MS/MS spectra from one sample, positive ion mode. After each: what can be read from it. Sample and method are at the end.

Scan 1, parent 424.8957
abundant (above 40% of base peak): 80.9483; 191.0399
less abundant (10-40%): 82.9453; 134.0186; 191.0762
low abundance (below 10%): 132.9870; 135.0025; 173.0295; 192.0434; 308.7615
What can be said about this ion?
Reads as inorganic or metal-containing ion. This scan alone may not settle the call. Estimated probability 0.78. Elutes at 0.2 min.

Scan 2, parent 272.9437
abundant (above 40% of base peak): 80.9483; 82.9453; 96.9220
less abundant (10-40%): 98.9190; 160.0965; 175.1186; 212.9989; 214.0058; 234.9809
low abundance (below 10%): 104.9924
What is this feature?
Reads as inorganic or metal-containing ion. This scan alone may not settle the call. Estimated probability 0.78. Elutes at 0.2 min.

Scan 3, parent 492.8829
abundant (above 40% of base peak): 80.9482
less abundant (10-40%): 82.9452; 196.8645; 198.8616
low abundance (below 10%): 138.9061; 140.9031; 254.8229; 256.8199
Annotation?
Reads as inorganic or metal-containing ion. Estimated probability 0.80. Elutes at 0.2 min.

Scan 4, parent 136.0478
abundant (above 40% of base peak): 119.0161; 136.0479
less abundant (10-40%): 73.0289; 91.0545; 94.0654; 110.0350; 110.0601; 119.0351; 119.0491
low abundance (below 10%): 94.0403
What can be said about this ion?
Ion formula C4H7N3NaO+; adduct and structure open. Another ion of the same compound would help confirm this. Some main peaks are unassigned, so the spectrum may be mixed. Elutes at 0.3 min.

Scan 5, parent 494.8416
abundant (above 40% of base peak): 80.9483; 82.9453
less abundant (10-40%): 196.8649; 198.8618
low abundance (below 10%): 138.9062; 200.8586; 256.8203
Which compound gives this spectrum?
Reads as inorganic or metal-containing ion. Estimated probability 0.80. Elutes at 0.3 min.

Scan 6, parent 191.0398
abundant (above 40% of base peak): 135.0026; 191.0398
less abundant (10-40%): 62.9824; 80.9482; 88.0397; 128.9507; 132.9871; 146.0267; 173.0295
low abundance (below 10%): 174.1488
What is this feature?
Mass differences fit H2O to 173.0295. No formula scored well. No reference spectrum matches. Elutes at 0.3 min.

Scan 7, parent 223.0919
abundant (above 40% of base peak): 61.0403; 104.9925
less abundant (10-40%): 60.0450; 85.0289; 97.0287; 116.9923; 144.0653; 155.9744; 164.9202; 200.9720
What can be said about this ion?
Tentatively NC(=O)NC1OC(CO)C(O)C(O)C1O (C7H14N2O6, [M+H]+). Estimated probability 0.55. Elutes at 0.3 min.
Peak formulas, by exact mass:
- 144.0653 = C6H10NO3+ loss of CH5NO3
- 116.9923 = C2HN2O4+ loss of C5H14O2
- 97.0287 = C5H5O2+ loss of C2H10N2O4
- 85.0289 = C4H5O2+ loss of C3H10N2O4
- 60.0450 = C2H6NO+ loss of C5H9NO5
Chance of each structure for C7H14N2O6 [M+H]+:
- NC(=O)NC1OC(CO)C(O)C(O)C1O 0.55
- not listed 0.45

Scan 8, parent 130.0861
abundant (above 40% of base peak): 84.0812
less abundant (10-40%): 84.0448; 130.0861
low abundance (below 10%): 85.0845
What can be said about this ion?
Tentatively Pipecolic acid, O=C(O)C1CCCCN1 (C6H11NO2, [M+H]+). Estimated probability 0.69. Elutes at 0.3 min.
Peak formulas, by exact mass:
- 130.0861 = precursor
- 84.0812 = C5H10N+ loss of CH2O2
- 84.0448 = C4H6NO+ loss of C2H6O
Chance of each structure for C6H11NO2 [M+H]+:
- Pipecolic acid, O=C(O)C1CCCCN1 0.69
- not listed 0.31

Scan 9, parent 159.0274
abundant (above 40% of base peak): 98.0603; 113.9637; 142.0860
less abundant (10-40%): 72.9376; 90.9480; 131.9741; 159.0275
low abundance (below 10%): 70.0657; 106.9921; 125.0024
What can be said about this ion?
Reads as inorganic or metal-containing ion. This scan alone may not settle the call. Estimated probability 0.78. Elutes at 0.3 min.

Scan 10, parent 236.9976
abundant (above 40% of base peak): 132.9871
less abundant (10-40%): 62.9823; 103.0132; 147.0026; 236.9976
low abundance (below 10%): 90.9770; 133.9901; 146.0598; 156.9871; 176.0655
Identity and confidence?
Reads as inorganic or metal-containing ion. This scan alone may not settle the call. Estimated probability 0.78. Elutes at 0.3 min.

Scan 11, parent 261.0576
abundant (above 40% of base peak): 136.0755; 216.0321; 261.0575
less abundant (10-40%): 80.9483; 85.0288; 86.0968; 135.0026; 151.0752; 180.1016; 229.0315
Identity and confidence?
Mass differences fit CH4O to 229.0315. Small ions: 85.0288 C4H5O2+. No formula scored well. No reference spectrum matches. Elutes at 0.4 min.

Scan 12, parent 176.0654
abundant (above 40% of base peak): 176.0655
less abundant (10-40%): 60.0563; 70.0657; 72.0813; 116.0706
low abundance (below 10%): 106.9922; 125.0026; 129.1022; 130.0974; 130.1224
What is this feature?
No formula scored well. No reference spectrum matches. Elutes at 0.4 min.

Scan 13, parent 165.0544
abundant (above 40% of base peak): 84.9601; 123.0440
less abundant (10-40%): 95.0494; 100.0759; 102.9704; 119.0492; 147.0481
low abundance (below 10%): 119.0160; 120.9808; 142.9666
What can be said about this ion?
Ion formula C9H9O3+; adduct and structure open. Some main peaks are unassigned, so the spectrum may be mixed. Elutes at 0.4 min.

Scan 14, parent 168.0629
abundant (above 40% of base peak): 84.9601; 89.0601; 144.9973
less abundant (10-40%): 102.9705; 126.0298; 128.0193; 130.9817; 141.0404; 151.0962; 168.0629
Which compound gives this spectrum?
Ion formula C6H11NNaO3+; adduct and structure open. Another ion of the same compound would help confirm this. Some main peaks are unassigned, so the spectrum may be mixed. Elutes at 0.4 min.

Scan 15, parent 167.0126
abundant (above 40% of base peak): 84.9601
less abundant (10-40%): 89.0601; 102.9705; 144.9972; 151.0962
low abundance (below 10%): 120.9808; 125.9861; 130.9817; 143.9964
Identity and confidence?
Reads as inorganic or metal-containing ion. Estimated probability 0.80. Elutes at 0.4 min.

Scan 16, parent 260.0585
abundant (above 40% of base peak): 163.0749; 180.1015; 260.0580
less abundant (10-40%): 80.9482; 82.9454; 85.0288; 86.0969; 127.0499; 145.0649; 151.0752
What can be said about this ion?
Mass differences fit SO3 to 180.1015. Small ions: 151.0752 C9H11O2+. Candidate ion formulas, none certain: C10H14NO5S+ 0.11. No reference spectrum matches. Elutes at 0.4 min.

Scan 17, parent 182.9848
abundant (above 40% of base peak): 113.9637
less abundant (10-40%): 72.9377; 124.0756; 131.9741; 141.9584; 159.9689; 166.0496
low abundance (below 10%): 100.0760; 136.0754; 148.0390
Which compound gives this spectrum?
Reads as inorganic or metal-containing ion. Estimated probability 0.80. Elutes at 0.4 min.

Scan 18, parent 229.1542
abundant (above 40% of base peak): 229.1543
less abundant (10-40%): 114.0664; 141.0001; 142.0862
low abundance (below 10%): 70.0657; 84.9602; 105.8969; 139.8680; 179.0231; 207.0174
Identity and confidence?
Ion formula C11H21N2O3+; adduct and structure open. This scan alone may not settle the call. Elutes at 0.4 min.

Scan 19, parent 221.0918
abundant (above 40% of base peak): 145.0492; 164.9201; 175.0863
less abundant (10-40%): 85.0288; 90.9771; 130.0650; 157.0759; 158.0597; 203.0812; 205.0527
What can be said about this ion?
C11H13N2O3+; most likely C11H12N2O3 as [M+H]+. No structure assigned. Estimated probability 0.96. Elutes at 0.4 min.
Peak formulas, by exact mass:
- 203.0812 = C11H11N2O2+ loss of H2O
- 175.0863 = C10H11N2O+ loss of CH2O2
- 158.0597 = C10H8NO+ loss of CH5NO2
- 157.0759 = C10H9N2+ loss of CH2O2 + H2O
- 130.0650 = C9H8N+ loss of C2H5NO3
- 85.0288 = C4H5O2+ loss of C7H8N2O
Chance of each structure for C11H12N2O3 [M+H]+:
- Oxindolylalanine, NC(CC1C(=O)Nc2ccccc21)C(=O)O 0.27
- 2-amino-3-(3-hydroxyindol-3-yl)propanoic acid, NC(CC1(O)C=Nc2ccccc21)C(=O)O 0.06
- O=CC1CC2(O)c3ccccc3NC2(O)N1 0.05
- O=C(O)C1CC2(O)c3ccccc3NC2N1 0.04
- not listed 0.58

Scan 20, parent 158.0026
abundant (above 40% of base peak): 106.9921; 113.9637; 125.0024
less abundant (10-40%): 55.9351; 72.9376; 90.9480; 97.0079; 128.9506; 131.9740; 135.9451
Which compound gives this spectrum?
Reads as inorganic or metal-containing ion. This scan alone may not settle the call. Estimated probability 0.78. Elutes at 0.4 min.

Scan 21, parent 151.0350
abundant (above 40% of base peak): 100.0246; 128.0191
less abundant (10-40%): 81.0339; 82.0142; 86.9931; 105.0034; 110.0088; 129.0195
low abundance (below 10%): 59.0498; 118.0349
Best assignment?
Reads as magnesium adduct ion (MgC5H7N2O2+). Estimated probability 0.79. Elutes at 0.5 min.

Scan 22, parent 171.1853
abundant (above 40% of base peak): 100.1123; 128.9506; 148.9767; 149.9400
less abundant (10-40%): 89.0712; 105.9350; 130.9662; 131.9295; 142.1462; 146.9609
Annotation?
C10H23N2+; most likely C10H22N2 as [M+H]+. No structure assigned. Some main peaks are unassigned, so the spectrum may be mixed. Elutes at 0.5 min.

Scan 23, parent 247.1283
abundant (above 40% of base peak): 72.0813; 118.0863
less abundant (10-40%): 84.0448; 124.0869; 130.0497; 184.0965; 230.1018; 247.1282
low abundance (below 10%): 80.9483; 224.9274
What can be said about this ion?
Tentatively gamma-glutamylvaline, CC(C)C(NC(=O)CCC(N)C(=O)O)C(=O)O (C10H18N2O5, [M+H]+). Likely class: Carboxylic acids and derivatives. Estimated probability 0.70. Elutes at 0.5 min.
Peak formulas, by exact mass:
- 247.1282 = precursor
- 230.1018 = C10H16NO5+ loss of NH3
- 184.0965 = C9H14NO3+ loss of CH5NO2
- 130.0497 = C5H8NO3+ loss of C5H11NO2
- 118.0863 = C5H12NO2+ loss of C5H7NO3
- 84.0448 = C4H6NO+ loss of C6H13NO4
- 72.0813 = C4H10N+ loss of C6H9NO5
Chance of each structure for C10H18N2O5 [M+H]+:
- gamma-glutamylvaline, CC(C)C(NC(=O)CCC(N)C(=O)O)C(=O)O 0.70
- 2-amino-5-[[(1S)-1-carboxybutyl]amino]-5-oxopentanoic acid, CCCC(NC(=O)CCC(N)C(=O)O)C(=O)O 0.04
- not listed 0.26

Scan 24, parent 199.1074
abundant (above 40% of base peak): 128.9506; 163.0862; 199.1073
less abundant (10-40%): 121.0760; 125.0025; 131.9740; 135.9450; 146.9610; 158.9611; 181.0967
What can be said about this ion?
C9H15N2O3+; most likely C9H14N2O3 as [M+H]+. No structure assigned. Some main peaks are unassigned, so the spectrum may be mixed. Elutes at 0.5 min.

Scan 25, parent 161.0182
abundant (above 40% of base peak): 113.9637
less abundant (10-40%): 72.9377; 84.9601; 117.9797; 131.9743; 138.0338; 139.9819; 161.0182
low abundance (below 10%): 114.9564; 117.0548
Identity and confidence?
Reads as inorganic or metal-containing ion. Estimated probability 0.80. Elutes at 0.5 min.

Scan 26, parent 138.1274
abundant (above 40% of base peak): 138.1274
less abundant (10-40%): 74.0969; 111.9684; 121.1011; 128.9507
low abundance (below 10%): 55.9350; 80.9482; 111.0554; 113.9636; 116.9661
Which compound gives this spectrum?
Ion formula C9H16N+; adduct and structure open. Elutes at 0.5 min.

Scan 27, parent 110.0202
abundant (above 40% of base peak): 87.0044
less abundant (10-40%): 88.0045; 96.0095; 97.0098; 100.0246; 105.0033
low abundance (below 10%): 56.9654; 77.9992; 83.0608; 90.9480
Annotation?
Reads as magnesium adduct ion (MgC2H4N3O+). Estimated probability 0.91. Elutes at 0.5 min.

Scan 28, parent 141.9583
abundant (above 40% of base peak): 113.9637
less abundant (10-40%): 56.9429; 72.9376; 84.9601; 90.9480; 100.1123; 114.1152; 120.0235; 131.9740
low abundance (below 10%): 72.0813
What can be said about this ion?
Reads as inorganic or metal-containing ion. Estimated probability 0.80. Elutes at 0.5 min.

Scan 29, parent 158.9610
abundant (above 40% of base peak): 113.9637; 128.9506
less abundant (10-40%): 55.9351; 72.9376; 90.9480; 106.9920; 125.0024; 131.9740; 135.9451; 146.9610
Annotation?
Reads as inorganic or metal-containing ion. Estimated probability 0.80. Elutes at 0.5 min.

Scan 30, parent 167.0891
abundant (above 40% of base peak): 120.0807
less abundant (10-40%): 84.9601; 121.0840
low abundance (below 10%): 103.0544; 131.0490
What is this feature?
[M+H]+ of C9H11NO2, probably Phenylalanine, NC(Cc1ccccc1)C(=O)O. The selected precursor is its M+1 isotope peak. Estimated probability 0.78. Elutes at 0.5 min.

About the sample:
Organism: Homo sapiens
Instrument: Q Exactive
Material: blood plasma
Title: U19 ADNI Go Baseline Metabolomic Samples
Tags: plasma
